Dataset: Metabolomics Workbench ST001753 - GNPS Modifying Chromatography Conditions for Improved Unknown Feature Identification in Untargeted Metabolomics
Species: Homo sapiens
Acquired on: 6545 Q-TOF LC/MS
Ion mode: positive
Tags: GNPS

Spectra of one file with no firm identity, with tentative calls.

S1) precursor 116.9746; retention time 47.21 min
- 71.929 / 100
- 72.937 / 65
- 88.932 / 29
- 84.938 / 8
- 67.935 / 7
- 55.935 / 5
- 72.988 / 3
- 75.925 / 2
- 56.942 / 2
Reads as inorganic or metal-containing ion.

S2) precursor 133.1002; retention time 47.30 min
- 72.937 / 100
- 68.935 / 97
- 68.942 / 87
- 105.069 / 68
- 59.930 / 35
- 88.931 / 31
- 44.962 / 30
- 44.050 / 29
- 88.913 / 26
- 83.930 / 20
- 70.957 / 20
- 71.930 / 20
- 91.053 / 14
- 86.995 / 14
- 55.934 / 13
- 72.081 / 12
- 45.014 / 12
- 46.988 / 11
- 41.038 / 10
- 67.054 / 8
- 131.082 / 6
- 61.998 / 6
Ion formula probably C10H13+. This spectrum alone may not be enough to confirm it. Much of the strong signal is not assigned to this ion.

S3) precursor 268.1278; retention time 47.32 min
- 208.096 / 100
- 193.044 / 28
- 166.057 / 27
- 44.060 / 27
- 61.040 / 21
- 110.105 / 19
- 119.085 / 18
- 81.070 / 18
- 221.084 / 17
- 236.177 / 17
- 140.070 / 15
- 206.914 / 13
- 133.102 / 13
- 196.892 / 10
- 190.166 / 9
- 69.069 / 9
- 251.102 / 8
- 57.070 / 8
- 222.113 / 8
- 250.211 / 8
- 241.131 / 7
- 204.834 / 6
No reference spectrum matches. Candidate ion formulas, none certain: C12H18N3O4+ (51% of fragment height). Fragments with one fitting formula: 81.070 C6H9+, 69.069 C5H9+, 57.070 C4H9+.

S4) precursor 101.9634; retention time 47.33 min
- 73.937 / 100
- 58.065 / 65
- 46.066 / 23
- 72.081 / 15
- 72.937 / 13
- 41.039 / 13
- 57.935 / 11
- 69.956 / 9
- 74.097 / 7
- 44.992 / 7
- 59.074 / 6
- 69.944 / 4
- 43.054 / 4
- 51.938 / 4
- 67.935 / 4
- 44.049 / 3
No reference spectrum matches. No confident formula.

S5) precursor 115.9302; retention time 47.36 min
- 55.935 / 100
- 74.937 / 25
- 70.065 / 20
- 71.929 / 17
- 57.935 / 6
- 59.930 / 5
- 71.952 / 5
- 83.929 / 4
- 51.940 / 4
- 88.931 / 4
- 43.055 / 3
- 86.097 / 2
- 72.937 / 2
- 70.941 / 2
Reads as inorganic or metal-containing ion.

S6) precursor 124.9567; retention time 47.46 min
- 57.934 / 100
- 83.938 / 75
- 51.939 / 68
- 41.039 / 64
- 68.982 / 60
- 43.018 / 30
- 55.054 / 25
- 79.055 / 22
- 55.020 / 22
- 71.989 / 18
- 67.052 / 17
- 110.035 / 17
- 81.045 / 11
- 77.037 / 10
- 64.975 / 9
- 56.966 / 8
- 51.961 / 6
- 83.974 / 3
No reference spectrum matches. No confident formula.

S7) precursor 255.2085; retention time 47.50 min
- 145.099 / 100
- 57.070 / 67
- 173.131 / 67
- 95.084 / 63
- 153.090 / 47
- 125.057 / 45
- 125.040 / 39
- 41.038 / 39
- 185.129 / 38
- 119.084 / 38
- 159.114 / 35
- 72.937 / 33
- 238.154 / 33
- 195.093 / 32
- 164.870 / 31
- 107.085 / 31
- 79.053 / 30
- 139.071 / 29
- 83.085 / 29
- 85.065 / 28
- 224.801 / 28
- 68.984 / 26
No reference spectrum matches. No confident formula. Fragments with one fitting formula: 107.085 C8H11+, 83.085 C6H11+, 57.070 C4H9+, 41.038 C3H5+.

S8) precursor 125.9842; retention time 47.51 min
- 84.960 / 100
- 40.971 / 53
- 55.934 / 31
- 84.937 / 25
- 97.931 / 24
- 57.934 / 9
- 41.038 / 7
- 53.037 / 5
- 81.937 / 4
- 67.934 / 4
Reads as inorganic or metal-containing ion.

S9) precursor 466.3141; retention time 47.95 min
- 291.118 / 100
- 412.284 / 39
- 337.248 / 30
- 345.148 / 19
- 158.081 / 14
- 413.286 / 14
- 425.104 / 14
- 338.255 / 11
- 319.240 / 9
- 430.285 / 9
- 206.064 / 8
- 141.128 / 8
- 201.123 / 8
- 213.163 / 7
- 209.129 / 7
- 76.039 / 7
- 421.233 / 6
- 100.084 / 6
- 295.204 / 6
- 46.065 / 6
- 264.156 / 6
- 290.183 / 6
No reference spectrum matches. No confident formula. Precursor loses 3 H2O to 412.284. Fragments with one fitting formula: 141.128 C9H17O+, 76.039 C2H6NO2+, 46.065 C2H8N+.

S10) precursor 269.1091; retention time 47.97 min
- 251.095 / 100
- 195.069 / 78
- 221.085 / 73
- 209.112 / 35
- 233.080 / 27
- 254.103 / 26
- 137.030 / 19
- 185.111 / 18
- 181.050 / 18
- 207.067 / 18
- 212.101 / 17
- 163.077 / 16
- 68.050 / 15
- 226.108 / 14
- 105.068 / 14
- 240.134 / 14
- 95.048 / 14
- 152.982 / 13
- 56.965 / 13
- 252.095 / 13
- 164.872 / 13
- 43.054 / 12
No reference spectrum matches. No confident formula. Fragments with one fitting formula: 68.050 C4H6N+, 43.054 C3H7+.

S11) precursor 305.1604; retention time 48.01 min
- 139.002 / 100
- 69.070 / 85 C5H9+
- 43.018 / 85 C2H3O+
- 129.018 / 72 C5H5O4+
- 139.110 / 60
- 57.070 / 56 C4H9+
- 134.988 / 55
- 164.872 / 54
- 95.086 / 46 C7H11+
- 81.069 / 38 C6H9+
- 97.101 / 36 C7H13+
- 269.105 / 33
- 55.054 / 28 C4H7+
- 115.112 / 27 C7H15O+
- 169.961 / 27
- 157.010 / 26
- 111.007 / 25 C5H3O3+
- 147.026 / 25
- 218.008 / 25
- 273.121 / 23
- 87.044 / 23 C4H7O2+
- 212.838 / 22
Ion formula probably C14H25O7+.
Chance of each structure for C14H24O7 [M+H]+: 2-[2-(2-ethylhexoxy)-2-oxoethyl]-2-hydroxybutanedioic acid, CCCCC(CC)COC(=O)CC(O)(CC(=O)O)C(=O)O: 0.14; 5-butoxy-3-butoxycarbonyl-3-hydroxy-5-oxopentanoic acid, CCCCOC(=O)CC(O)(CC(=O)O)C(=O)OCCCC: 0.08; 2-hydroxy-2-(2-octoxy-2-oxoethyl)butanedioic acid, CCCCCCCCOC(=O)CC(O)(CC(=O)O)C(=O)O: 0.05; 1,3-Dibutyl citrate, CCCCOC(=O)CC(O)(CC(=O)OCCCC)C(=O)O: 0.04; not listed: 0.69

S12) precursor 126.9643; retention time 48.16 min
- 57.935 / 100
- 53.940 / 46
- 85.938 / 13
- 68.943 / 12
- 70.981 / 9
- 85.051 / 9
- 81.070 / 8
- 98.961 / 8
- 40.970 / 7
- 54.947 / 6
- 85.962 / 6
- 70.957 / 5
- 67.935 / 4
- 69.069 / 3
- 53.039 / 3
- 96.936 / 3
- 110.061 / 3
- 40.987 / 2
Reads as inorganic or metal-containing ion.

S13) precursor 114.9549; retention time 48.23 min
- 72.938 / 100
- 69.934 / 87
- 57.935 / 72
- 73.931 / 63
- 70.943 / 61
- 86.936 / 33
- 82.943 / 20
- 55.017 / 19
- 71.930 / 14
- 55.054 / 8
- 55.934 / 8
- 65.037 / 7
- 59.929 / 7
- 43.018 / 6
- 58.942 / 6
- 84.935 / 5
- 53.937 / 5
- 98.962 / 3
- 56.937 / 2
Reads as inorganic or metal-containing ion.

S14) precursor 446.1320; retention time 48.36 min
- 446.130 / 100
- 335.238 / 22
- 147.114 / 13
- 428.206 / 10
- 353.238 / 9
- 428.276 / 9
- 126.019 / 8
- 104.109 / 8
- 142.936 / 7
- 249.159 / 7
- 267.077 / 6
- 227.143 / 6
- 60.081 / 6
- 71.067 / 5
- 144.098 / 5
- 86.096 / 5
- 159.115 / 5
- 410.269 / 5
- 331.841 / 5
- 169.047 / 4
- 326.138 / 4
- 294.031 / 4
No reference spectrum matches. No confident formula. Fragments with one fitting formula: 126.019 C5H4NO3+, 86.096 C5H12N+, 60.081 C3H10N+.

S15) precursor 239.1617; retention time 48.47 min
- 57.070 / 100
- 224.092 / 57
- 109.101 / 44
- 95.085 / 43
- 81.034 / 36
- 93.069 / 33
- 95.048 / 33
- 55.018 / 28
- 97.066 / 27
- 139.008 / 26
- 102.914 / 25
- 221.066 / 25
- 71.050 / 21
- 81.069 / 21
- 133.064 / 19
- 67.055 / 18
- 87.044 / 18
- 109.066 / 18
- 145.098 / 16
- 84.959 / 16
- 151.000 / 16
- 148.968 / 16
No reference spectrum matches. No confident formula. Fragments with one fitting formula: 95.085 C7H11+, 87.044 C4H7O2+, 57.070 C4H9+.

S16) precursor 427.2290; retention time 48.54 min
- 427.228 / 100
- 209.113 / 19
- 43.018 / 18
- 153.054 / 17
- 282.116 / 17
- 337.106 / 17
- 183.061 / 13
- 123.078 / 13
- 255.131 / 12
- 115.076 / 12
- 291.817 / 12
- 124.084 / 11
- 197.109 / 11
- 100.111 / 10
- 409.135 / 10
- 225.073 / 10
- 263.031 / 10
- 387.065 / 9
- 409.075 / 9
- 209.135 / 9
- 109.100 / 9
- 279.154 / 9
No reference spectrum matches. No confident formula. Fragments with one fitting formula: 100.111 C6H14N+, 43.018 C2H3O+.

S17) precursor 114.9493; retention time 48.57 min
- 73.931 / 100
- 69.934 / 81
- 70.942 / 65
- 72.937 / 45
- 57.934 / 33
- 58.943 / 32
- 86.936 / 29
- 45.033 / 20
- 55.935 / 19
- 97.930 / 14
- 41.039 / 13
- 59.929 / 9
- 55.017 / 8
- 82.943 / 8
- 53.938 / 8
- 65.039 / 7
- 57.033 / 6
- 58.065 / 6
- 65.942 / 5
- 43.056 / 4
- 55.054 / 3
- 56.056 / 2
Reads as inorganic or metal-containing ion.

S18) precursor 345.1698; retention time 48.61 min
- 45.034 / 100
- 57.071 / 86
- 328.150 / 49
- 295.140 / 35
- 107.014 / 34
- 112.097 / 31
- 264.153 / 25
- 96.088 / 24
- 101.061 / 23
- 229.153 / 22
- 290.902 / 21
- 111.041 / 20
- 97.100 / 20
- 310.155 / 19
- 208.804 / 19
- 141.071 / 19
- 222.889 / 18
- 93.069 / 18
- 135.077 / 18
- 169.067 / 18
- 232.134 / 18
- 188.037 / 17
Composition C20H25O5+; not identified further.

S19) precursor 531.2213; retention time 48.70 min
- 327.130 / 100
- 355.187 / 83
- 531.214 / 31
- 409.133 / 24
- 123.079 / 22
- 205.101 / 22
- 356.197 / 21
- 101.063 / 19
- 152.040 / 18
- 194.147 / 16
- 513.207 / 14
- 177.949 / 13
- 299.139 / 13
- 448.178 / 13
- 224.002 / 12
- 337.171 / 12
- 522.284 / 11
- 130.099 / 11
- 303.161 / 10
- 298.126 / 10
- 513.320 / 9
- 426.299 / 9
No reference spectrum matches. Candidate ion formulas, none certain: C27H30F3N4O4+ (88% of fragment height); C30H29F2N4O3+ (88% of fragment height). The first would be C27H29F3N4O4 as [M+H]+. Under C27H30F3N4O4+: peaks explained: 513.207 C27H28F3N4O3+, 194.147 C8H18F2N3+, 123.079 C8H11O+. Precursor loses H2O to 513.207.

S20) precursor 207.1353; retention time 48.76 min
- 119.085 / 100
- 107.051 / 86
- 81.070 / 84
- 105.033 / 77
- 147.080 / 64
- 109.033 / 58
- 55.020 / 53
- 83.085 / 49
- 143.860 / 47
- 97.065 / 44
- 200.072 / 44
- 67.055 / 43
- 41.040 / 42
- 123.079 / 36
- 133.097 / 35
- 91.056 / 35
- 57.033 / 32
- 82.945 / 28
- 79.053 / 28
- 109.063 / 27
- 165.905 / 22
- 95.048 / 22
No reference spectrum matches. No confident formula. Fragments with one fitting formula: 83.085 C6H11+, 81.070 C6H9+, 67.055 C5H7+, 57.033 C3H5O+, 41.040 C3H5+.

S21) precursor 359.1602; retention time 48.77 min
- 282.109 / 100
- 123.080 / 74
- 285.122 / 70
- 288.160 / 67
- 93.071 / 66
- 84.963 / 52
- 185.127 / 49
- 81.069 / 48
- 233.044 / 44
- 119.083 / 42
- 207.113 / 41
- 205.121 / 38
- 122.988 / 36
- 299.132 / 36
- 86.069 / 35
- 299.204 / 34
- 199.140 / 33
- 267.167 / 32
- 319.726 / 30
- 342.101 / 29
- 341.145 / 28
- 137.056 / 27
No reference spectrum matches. No confident formula. Fragments with one fitting formula: 93.071 C7H9+.

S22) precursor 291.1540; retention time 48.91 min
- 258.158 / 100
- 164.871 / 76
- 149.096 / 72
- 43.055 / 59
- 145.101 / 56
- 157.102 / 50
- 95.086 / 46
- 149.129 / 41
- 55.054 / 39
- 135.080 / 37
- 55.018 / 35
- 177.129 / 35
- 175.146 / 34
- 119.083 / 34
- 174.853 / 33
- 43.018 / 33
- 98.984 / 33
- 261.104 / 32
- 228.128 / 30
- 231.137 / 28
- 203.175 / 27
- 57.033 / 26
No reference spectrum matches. No confident formula. Fragments with one fitting formula: 157.102 C12H13+, 145.101 C11H13+, 95.086 C7H11+, 57.033 C3H5O+, 55.054 C4H7+, 55.018 C3H3O+, 43.055 C3H7+, 43.018 C2H3O+.
